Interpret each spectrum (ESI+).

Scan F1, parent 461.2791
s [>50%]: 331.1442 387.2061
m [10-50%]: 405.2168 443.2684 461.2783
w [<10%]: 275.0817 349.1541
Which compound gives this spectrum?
Precursor loses H2O to 443.2684, C4H8 to 405.2168. Ranked ion formulas (unconfirmed): C27H42O4P+, score 0.58. If right, neutral C27H41O4P, [M+H]+. Under C27H42O4P+: main product ions: 443.2684 C27H40O3P+, 405.2168 C23H34O4P+, 387.2061 C23H32O3P+, 331.1442 C19H24O3P+, 275.0817 C15H16O3P+. Retention 25.6 min.

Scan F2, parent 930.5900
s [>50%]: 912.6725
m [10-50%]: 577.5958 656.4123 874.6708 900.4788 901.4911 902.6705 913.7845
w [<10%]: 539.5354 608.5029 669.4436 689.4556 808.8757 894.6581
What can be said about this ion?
Ion formula probably C49H87NO13P+. The selected precursor is its M+2 isotope peak. Retention 25.9 min.

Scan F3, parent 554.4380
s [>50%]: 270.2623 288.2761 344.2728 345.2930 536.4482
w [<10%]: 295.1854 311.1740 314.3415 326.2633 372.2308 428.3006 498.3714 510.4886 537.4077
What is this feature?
Ion formula probably C32H60NO6+. A better scan would help confirm this. Some main peaks are unassigned, so the spectrum may be mixed. Retention 26.1 min.

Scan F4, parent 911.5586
s [>50%]: 651.5532 [C40H75O6+]
m [10-50%]: 341.2802 367.2417 [C28H31+]
w [<10%]: 269.1869 293.1997 311.2053 [C14H31O7+] 652.1996 669.5571 893.7105
What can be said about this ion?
Ion C49H84O13P+, likely [M+H]+ of C49H83O13P; structure open. Likely class: Glycerophospholipids. A better scan would help confirm this. Retention 25.8 min.

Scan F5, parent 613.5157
s [>50%]: 95.0852 [C7H11+] 327.2881 [C20H39O3+]
m [10-50%]: 91.0539 [C7H7+] 93.0696 [C7H9+] 97.1009 [C7H13+] 105.0695 [C8H9+] 109.1008 [C8H13+] 119.0851 [C9H11+] 121.1007 [C9H13+] 123.1163 [C9H15+] 131.0850 [C10H11+] 133.1007 [C10H13+] 203.1786 [C15H23+] 613.5182 [C40H69O4+ (precursor)]
What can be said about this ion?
Ion formula probably C40H69O4+. Retention 25.3 min.

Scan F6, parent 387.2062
s [>50%]: 331.1443 [C20H24ClO2+ (C4H8 lost)] 387.2062 [C24H32ClO2+ (precursor)]
m [10-50%]: 275.0818 [C16H16ClO2+ (C8H16 lost)]
Which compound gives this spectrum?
Ion C24H32ClO2+, likely [M+H]+ of C24H31ClO2; structure open. Likely class: Prenol lipids. Retention 25.7 min.
Structure candidates for C24H31ClO2 [M+H]+, most likely first: CC(C)(C)C1=CC(=C2C=C(C(C)(C)C)C(=O)C(C(C)(C)C)=C2)C=C(Cl)C1=O, p=0.30; none of these, p=0.70

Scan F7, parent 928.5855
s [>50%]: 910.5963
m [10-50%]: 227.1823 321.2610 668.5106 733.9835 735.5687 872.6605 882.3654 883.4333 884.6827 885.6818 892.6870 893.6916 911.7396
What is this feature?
Ion formula probably C49H87NO13P+. Some main peaks are unassigned, so the spectrum may be mixed. Retention 25.8 min.

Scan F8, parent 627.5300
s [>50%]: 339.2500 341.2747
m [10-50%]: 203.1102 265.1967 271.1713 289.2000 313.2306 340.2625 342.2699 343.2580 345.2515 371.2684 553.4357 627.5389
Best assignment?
Ion formula probably C41H71O4+. A better scan would help confirm this. Some main peaks are unassigned, so the spectrum may be mixed. Retention 25.5 min.

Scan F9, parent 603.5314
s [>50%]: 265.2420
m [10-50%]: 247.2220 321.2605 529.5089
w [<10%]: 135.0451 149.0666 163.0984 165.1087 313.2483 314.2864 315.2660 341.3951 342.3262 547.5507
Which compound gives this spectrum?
Ion formula probably C39H71O4+. Some main peaks are unassigned, so the spectrum may be mixed. Retention 25.7 min.

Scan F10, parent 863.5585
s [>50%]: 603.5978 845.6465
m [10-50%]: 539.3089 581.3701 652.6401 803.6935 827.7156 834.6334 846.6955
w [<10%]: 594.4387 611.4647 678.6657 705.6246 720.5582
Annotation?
Ion formula probably C45H84O13P+. A better scan would help confirm this. Retention 25.8 min.

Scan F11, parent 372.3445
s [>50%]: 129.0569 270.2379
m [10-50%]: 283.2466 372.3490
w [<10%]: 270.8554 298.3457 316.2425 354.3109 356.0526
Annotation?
Ion formula probably C22H46NO3+. A better scan would help confirm this. Some main peaks are unassigned, so the spectrum may be mixed. Retention 25.9 min.

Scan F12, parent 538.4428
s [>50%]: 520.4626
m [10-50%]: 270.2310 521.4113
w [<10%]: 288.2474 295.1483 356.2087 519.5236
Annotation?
Ion formula probably C32H60NO5+. A better scan would help confirm this. Retention 26.0 min.

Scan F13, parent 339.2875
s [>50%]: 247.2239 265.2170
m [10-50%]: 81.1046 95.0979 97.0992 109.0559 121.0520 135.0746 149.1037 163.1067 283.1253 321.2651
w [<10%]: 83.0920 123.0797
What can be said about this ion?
Ion formula probably C21H39O3+. A better scan would help confirm this. Some main peaks are unassigned, so the spectrum may be mixed. Retention 25.6 min.

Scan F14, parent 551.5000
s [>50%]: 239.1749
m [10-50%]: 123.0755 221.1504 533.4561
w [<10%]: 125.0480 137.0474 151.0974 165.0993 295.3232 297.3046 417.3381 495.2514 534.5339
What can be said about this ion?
Composition C35H67O4+; not identified further. A better scan would help confirm this. Retention 25.6 min.

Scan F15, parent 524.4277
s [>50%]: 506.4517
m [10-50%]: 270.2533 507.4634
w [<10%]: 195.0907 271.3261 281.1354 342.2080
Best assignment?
Composition C31H58NO5+; not identified further. A better scan would help confirm this. Retention 25.5 min.

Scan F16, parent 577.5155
s [>50%]: 239.1797 265.2158 [C17H29O2+]
m [10-50%]: 247.1888 [C13H27O4+] 321.2583 503.4931
w [<10%]: 123.0596 135.0460 137.1259 149.0802 [C6H13O4+] 151.0781 165.1679 221.2618 237.2844 521.5629
Annotation?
Ion C37H69O4+, likely [M+H-H2O]+ of C37H70O5; structure open. Likely class: Glycerolipids. A better scan would help confirm this. Retention 25.8 min.

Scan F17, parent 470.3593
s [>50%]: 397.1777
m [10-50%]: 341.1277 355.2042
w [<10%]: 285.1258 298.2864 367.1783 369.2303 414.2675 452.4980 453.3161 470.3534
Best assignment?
Ion formula probably C30H48NO3+. A better scan would help confirm this. Some main peaks are unassigned, so the spectrum may be mixed. Retention 25.9 min.

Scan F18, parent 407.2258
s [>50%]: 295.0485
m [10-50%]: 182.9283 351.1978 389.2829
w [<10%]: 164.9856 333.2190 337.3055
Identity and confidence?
Ion formula probably C20H39O4S2+. A better scan would help confirm this. Some main peaks are unassigned, so the spectrum may be mixed. Retention 25.6 min.

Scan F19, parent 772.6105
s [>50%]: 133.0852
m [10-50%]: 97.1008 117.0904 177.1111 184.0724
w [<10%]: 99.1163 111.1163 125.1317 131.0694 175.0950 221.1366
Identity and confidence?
Fragments with one fitting formula: 133.0852 C6H13O3+, 117.0904 C6H13O2+, 111.1163 C8H15+, 97.1008 C7H13+. Commonly read as 133.0852 (polyethylene glycol unit), though other structures fit. Retention 25.6 min.

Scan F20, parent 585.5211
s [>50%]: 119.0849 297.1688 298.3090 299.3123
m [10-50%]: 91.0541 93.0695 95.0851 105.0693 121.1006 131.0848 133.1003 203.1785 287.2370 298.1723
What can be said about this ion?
Fragments with one fitting formula: 133.1003 C10H13+, 131.0848 C10H11+, 121.1006 C9H13+, 119.0849 C9H11+, 105.0693 C8H9+, 95.0851 C7H11+, 93.0695 C7H9+, 91.0541 C7H7+. Commonly read as 91.0541 (benzyl or tropylium), though other structures fit. Retention 25.4 min.

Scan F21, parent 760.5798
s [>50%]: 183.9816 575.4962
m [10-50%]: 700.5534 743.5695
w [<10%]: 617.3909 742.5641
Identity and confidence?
Ion formula probably C42H83NO8P+. A better scan would help confirm this. Some main peaks are unassigned, so the spectrum may be mixed. Retention 25.3 min.

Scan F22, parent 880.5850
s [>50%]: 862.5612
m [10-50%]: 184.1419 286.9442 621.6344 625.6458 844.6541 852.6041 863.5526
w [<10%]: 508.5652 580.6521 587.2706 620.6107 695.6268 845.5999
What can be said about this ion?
Ion formula probably C45H87NO13P+. This ion alone may not settle the call. Retention 25.8 min.

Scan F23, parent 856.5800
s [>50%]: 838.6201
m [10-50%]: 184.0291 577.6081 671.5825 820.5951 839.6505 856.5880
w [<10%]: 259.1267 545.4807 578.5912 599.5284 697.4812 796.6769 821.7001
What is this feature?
Ion formula probably C43H85NO13P+. The selected precursor is its M+2 isotope peak. Retention 25.7 min.

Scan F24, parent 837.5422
s [>50%]: 652.5580
m [10-50%]: 577.5416
w [<10%]: 184.0564 651.5917 [C41H79O5+ (C2H3O8P lost)] 653.2231 678.9588 818.5969 819.5836 820.5914
What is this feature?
A weak lead: PI 34:1, C43H81O13P, [M+H]+. This ion alone may not settle the call. Retention 25.6 min.

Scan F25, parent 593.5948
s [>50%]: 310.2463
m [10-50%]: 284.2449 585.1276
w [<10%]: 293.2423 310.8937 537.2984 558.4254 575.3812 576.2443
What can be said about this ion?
Composition C38H77N2O2+; not identified further. A better scan would help confirm this. Some main peaks are unassigned, so the spectrum may be mixed. Retention 25.5 min.

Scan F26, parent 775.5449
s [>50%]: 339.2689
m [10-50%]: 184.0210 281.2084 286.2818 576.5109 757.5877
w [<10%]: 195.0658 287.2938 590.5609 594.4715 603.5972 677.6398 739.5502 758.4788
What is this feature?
Ion formula probably C42H80O10P+. A better scan would help confirm this. Retention 25.3 min.

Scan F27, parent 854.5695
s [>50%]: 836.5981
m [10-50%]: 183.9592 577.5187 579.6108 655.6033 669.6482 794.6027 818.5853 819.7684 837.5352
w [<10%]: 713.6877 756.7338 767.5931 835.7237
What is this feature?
Ion formula probably C43H85NO13P+. A better scan would help confirm this. Some main peaks are unassigned, so the spectrum may be mixed. Retention 25.6 min.

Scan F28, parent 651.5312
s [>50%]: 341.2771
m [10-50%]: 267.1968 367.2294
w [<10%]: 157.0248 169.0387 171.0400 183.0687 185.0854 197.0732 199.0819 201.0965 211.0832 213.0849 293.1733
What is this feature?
Composition C43H71O4+; not identified further. A better scan would help confirm this. Some main peaks are unassigned, so the spectrum may be mixed. Retention 25.7 min.

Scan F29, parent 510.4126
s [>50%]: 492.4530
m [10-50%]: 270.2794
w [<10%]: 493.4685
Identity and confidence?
Composition C30H56NO5+; not identified further. A better scan would help confirm this. Some main peaks are unassigned, so the spectrum may be mixed. Retention 26.2 min.

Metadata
Species: Homo sapiens
MS platform: LTQ Orbitrap Velos
Preparation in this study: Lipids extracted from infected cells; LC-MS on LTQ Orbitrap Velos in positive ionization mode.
Strain: 2B4
Dose: MOI 5
Treatment: icSARS-CoV infection
Material: cells
Time: 48 h post-infection
Method: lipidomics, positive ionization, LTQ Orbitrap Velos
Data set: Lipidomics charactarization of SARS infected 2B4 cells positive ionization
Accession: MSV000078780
